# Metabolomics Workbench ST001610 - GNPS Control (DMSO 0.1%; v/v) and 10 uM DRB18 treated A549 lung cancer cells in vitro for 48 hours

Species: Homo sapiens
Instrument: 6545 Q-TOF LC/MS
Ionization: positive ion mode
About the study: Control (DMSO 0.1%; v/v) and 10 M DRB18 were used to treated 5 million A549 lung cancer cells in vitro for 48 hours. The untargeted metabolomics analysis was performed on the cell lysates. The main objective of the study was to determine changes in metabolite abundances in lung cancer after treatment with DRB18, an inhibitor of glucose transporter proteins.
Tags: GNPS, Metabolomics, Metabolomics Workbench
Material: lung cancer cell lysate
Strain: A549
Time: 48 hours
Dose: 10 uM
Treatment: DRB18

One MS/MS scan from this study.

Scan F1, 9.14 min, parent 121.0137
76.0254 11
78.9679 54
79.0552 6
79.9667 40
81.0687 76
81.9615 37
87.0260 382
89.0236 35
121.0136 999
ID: Precursor loses H2S to 87.0260. Small ions: 89.0236 C3H5O3+.
